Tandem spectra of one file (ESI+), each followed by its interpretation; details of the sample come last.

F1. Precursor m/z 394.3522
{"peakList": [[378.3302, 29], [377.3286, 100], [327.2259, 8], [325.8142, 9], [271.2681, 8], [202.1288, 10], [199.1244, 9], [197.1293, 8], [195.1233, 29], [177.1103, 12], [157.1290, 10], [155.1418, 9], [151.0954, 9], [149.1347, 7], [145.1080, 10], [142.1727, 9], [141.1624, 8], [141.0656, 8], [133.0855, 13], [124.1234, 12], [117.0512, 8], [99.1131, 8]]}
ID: Best ion formula, uncertain: C21H48NO5+. Likely class: Organooxygen compounds. A better scan would help confirm this. Estimated probability 0.83. Retention 423 s.

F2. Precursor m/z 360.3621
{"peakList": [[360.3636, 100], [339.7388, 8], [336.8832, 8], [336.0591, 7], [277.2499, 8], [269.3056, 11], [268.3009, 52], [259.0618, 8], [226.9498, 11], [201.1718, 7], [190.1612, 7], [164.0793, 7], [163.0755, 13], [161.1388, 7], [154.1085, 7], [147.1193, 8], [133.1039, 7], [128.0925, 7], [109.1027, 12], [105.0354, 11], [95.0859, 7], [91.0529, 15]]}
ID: Main product ions: 268.3009 C18H38N+, 95.0859 C7H11+, 91.0529 C7H7+. [M]+ of C25H46N; a weak lead is Cetalkonium, CCCCCCCCCCCCCCCC[N+](C)(C)Cc1ccccc1 or something close to it. Retention 424 s.

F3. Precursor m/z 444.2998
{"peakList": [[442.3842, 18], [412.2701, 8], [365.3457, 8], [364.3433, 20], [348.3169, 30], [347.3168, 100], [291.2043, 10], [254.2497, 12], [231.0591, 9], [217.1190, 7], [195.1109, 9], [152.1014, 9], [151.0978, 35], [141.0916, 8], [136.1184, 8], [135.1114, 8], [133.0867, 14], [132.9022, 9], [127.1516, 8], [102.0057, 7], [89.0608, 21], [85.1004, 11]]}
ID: Mass differences fit SO3 to 364.3433. C20H46NO7S+; most likely C20H42O7S as [M+NH4]+. No structure assigned. A better scan would help confirm this. Estimated probability 0.91. Retention 426 s.
Chance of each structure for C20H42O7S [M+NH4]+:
- 2-[2-(2-tetradecoxyethoxy)ethoxy]ethyl hydrogen sulfate, CCCCCCCCCCCCCCOCCOCCOCCOS(=O)(=O)O (0.45)
- none of these (0.55)

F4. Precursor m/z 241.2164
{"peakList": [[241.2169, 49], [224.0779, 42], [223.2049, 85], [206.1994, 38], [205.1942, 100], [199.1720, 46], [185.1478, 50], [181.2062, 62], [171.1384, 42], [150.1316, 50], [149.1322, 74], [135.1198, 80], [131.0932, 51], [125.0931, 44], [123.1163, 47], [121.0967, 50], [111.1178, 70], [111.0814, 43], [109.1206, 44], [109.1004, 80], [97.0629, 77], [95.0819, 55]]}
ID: Mass differences fit H2O to 223.2049, 2 H2O to 205.1942. A weak lead: FA 15:1, C15H28O2, [M+H]+. Some main peaks are unassigned, so the spectrum may be mixed. Retention 427 s.

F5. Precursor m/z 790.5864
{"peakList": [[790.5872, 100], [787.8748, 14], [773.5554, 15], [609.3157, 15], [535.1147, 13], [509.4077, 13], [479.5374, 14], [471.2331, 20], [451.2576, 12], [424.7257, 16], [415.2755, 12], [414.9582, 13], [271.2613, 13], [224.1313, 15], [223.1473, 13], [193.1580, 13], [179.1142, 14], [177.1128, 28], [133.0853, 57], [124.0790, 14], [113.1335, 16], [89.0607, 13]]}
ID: Mass differences fit NH3 to 773.5554. Fragments with one fitting formula: 113.1335 C8H17+, 89.0607 C4H9O2+. Formula: undetermined. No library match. Retention 429 s.

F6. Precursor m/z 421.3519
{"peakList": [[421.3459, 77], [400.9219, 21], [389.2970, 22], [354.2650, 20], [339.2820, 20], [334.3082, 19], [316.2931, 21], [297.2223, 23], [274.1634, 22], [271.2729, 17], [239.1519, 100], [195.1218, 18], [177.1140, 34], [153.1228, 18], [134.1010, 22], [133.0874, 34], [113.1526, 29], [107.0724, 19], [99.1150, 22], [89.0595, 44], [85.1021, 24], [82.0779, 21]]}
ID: Fragments with one fitting formula: 89.0595 C4H9O2+, 85.1021 C6H13+. Formula: undetermined. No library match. Retention 438 s.

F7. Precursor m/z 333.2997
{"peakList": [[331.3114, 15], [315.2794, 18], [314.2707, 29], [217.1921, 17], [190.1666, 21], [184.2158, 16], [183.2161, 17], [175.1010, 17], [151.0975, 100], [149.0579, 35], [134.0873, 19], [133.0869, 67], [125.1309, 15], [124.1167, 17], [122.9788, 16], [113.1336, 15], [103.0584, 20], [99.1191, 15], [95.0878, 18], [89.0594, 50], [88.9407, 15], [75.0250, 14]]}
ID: C19H41O4+; most likely C19H40O4 as [M+H]+. No structure assigned. Some main peaks are unassigned, so the spectrum may be mixed. Retention 439 s.

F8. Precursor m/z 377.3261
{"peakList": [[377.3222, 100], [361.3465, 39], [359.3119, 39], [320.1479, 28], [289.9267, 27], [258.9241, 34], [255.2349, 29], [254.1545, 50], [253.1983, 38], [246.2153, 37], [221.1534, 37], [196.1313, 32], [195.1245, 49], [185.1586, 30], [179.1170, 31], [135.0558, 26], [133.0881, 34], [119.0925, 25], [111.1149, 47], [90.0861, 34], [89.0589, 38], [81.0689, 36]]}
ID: Best ion formula, uncertain: C21H45O5+. A better scan would help confirm this. Some main peaks are unassigned, so the spectrum may be mixed. Retention 439 s.

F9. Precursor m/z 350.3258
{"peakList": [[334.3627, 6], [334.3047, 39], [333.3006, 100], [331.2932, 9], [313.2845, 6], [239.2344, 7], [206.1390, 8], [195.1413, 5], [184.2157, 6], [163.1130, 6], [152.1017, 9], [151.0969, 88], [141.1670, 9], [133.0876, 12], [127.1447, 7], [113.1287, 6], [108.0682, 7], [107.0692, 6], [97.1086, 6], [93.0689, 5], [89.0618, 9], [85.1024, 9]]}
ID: Mass differences fit NH3 to 333.3006. [M+NH4]+ of C19H40O4; a weak lead is 2-[2-(2-tridecoxyethoxy)ethoxy]ethanol, CCCCCCCCCCCCCOCCOCCOCCO or something close to it. A better scan would help confirm this. Estimated probability 0.64. Retention 440 s.
Chance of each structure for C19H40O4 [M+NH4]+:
- 2-[2-(2-tridecoxyethoxy)ethoxy]ethanol, CCCCCCCCCCCCCOCCOCCOCCO (0.64)
- none of these (0.36)

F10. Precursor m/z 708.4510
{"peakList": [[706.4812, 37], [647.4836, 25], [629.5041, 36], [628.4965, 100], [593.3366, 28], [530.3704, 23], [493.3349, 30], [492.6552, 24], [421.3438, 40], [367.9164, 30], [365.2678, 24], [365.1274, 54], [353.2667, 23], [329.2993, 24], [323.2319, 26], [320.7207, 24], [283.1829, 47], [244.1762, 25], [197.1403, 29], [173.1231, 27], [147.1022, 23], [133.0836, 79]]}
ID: Mass differences fit SO3 to 628.4965. Formula: undetermined. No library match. Retention 441 s.

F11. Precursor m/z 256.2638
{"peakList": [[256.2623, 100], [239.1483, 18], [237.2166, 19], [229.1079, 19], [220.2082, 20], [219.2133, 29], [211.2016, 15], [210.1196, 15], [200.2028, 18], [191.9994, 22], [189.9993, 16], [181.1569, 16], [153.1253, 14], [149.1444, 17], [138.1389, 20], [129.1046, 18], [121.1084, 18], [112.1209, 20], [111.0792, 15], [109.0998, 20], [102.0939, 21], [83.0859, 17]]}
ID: Fragment formulas: 111.0792 C7H11O+, 109.0998 C8H13+, 83.0859 C6H11+. Best ion formula, uncertain: C16H34NO+. Some main peaks are unassigned, so the spectrum may be mixed. Retention 441 s.

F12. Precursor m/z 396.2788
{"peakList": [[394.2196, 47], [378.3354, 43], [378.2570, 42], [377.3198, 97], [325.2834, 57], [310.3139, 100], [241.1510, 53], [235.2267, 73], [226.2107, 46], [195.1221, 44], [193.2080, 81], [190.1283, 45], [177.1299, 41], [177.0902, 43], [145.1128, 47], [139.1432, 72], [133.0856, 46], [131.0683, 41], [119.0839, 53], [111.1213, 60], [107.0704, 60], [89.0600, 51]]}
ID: Fragments with one fitting formula: 107.0704 C4H11O3+, 89.0600 C4H9O2+. Formula: undetermined. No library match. Retention 443 s.

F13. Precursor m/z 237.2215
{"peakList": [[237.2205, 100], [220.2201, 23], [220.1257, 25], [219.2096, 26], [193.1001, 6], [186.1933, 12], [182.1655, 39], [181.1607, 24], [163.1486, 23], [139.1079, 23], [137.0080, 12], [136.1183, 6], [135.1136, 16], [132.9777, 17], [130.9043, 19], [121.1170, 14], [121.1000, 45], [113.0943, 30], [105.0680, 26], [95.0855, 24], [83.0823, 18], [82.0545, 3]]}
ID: Mass differences fit H2O to 219.2096. C16H29O+; most likely C16H28O as [M+H]+. No structure assigned. Retention 447 s.

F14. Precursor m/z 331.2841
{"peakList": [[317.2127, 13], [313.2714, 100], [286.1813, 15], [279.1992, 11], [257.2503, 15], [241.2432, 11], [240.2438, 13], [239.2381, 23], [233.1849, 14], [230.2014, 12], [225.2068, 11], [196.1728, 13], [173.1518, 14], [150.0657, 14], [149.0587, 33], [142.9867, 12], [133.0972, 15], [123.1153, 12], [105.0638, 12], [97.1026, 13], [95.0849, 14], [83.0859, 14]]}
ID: Mass differences fit H2O to 313.2714. Main product ions: 313.2714 C19H37O3+, 239.2381 C16H31O+, 95.0849 C7H11+, 83.0859 C6H11+. A weak lead: MG 16:0, C19H38O4, [M+H]+. Retention 449 s.

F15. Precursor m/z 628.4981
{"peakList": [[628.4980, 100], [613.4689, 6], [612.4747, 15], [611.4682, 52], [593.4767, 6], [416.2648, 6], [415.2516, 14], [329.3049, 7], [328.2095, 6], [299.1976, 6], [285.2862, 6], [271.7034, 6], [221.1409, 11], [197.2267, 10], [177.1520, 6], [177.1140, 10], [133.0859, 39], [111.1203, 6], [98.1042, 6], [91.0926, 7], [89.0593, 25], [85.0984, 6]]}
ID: Mass differences fit NH3 to 611.4682. Best ion formula, uncertain: C32H70NO10+. A better scan would help confirm this. Estimated probability 0.82. Retention 449 s.

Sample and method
Organism or sample type: Homo sapiens
Acquired on: maXis
Material: skin swab, Arm
Clinical group: healthy
Time: week 9
Treatment: personal products resumed
Method: C18 positive ESI, maXis Q-TOF
Dataset: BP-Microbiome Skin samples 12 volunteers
